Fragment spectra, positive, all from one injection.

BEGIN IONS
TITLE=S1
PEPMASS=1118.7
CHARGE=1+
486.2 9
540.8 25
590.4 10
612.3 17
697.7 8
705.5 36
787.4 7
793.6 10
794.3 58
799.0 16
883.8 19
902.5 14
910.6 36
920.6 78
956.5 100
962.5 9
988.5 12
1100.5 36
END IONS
Tentative composition C60H96N9O11+. This ion alone may not settle the call. tR 1647 s. Energy setting: 35.

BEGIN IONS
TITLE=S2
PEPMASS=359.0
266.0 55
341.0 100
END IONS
Reads as inorganic or metal-containing ion. tR 1648 s. Energy setting: 35.

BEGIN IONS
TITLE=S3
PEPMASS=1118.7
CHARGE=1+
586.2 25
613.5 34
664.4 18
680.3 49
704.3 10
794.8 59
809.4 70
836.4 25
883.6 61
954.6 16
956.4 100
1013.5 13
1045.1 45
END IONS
Tentative composition C60H96N9O11+. This ion alone may not settle the call. tR 1649 s. Energy setting: 35.

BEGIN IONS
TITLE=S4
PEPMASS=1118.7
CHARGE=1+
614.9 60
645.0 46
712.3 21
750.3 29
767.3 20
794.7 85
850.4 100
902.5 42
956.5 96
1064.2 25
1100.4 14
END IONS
Tentative composition C60H96N9O11+. This ion alone may not settle the call. tR 1651 s. Energy setting: 35.

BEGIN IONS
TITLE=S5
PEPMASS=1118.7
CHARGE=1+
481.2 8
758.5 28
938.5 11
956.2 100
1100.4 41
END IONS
Tentative composition C60H96N9O11+. This ion alone may not settle the call. tR 1653 s. Energy setting: 35.

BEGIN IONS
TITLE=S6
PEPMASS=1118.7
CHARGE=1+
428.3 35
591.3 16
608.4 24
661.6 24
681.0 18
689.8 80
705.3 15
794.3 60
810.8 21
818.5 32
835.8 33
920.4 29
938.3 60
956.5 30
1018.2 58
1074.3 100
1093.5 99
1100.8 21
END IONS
Tentative composition C60H96N9O11+. This ion alone may not settle the call. tR 1655 s. Energy setting: 35.

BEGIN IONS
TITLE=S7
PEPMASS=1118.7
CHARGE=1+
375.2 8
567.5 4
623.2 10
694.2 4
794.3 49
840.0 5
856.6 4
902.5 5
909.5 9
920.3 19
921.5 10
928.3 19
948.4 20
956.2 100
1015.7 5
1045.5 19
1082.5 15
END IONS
Tentative composition C60H96N9O11+. This ion alone may not settle the call. tR 1657 s. Energy setting: 35.

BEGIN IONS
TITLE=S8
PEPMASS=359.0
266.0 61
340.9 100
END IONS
Reads as inorganic or metal-containing ion. tR 1658 s. Energy setting: 35.

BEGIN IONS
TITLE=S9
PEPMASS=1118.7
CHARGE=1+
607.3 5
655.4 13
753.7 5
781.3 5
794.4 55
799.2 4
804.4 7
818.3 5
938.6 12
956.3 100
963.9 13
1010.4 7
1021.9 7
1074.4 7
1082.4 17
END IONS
Tentative composition C60H96N9O11+. This ion alone may not settle the call. tR 1659 s. Energy setting: 35.

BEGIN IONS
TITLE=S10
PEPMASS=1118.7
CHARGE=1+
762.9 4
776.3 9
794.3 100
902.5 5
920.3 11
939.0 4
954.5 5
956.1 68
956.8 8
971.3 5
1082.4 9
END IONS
Tentative composition C60H96N9O11+. This ion alone may not settle the call. tR 1661 s. Energy setting: 35.

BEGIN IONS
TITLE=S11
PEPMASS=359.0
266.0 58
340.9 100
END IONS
Reads as inorganic or metal-containing ion. tR 1665 s. Energy setting: 35.

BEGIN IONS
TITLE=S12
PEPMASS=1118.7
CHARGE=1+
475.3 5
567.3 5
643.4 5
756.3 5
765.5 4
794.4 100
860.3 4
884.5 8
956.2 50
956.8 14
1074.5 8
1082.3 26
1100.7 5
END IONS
Tentative composition C60H96N9O11+. This ion alone may not settle the call. tR 1665 s. Energy setting: 35.

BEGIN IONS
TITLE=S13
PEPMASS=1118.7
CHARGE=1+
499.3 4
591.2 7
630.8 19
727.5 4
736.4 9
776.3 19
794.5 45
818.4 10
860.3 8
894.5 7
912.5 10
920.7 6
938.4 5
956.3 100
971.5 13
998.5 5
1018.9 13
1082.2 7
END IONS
Tentative composition C60H96N9O11+. This ion alone may not settle the call. tR 1667 s. Energy setting: 35.

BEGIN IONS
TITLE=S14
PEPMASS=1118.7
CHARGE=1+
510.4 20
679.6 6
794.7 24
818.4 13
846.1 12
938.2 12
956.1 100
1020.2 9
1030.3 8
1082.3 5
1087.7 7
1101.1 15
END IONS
Tentative composition C60H96N9O11+. This ion alone may not settle the call. tR 1669 s. Energy setting: 35.

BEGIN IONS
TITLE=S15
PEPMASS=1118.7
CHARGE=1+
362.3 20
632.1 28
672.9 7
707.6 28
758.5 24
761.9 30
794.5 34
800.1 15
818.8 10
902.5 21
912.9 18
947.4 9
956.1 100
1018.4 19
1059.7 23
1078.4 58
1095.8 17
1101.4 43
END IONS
Tentative composition C60H96N9O11+. This ion alone may not settle the call. tR 1671 s. Energy setting: 35.

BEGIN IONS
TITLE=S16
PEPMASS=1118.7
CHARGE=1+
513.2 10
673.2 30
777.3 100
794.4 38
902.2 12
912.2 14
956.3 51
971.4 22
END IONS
Tentative composition C60H96N9O11+. This ion alone may not settle the call. tR 1673 s. Energy setting: 35.

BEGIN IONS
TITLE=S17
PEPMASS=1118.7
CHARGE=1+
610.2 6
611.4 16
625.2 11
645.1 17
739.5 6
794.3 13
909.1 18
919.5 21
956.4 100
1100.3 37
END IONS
Tentative composition C60H96N9O11+. This ion alone may not settle the call. tR 1675 s. Energy setting: 35.

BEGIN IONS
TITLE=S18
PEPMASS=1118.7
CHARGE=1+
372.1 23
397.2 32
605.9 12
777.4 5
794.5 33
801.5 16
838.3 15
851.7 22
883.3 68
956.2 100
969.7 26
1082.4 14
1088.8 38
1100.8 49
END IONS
Tentative composition C60H96N9O11+. This ion alone may not settle the call. tR 1678 s. Energy setting: 35.

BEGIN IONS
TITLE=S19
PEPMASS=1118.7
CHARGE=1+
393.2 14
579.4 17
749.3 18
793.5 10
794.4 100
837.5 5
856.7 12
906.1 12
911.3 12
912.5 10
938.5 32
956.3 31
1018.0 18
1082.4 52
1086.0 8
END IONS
Tentative composition C60H96N9O11+. This ion alone may not settle the call. tR 1680 s. Energy setting: 35.

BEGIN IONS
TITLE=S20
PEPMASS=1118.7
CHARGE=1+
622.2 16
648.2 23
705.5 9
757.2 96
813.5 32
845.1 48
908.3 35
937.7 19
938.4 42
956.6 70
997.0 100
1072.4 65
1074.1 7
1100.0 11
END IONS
Tentative composition C60H96N9O11+. This ion alone may not settle the call. tR 1681 s. Energy setting: 35.

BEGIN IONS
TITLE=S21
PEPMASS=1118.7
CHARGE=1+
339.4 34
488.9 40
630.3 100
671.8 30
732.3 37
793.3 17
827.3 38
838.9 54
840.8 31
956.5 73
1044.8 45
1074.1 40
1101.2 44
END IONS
Tentative composition C60H96N9O11+. This ion alone may not settle the call. tR 1683 s. Energy setting: 35.

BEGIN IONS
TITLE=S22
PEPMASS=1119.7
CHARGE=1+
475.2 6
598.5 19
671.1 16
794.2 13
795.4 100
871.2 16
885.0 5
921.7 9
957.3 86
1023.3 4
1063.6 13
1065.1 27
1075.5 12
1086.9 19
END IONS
Tentative composition C60H95N8O12+. This ion alone may not settle the call. tR 1684 s. Energy setting: 35.

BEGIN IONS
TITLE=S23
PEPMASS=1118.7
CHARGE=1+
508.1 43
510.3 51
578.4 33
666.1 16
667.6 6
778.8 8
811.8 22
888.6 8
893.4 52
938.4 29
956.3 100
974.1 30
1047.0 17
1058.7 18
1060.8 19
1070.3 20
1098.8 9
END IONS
Tentative composition C60H96N9O11+. This ion alone may not settle the call. tR 1686 s. Energy setting: 35.

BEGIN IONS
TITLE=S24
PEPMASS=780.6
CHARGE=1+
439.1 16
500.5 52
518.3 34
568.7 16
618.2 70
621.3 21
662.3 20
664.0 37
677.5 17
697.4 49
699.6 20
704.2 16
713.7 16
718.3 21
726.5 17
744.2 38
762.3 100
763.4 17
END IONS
Tentative composition C44H79NO8P+. tR 1725 s. Energy setting: 35.

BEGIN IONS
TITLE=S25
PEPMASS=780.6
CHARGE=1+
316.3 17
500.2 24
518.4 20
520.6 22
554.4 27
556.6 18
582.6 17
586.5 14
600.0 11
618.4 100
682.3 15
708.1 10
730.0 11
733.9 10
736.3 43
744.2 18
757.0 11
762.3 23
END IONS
Tentatively the lipid PC 36:5 (C44H79NO8P, [M]+). tR 1755 s. Energy setting: 35.

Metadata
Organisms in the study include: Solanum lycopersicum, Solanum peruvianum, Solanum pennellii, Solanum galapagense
MS platform: LTQ-FT (Thermo Fisher Scientific)
Sample metadata: tissue: fruit; cultivar: Micro-Tom; organism: Solanum lycopersicum
Study: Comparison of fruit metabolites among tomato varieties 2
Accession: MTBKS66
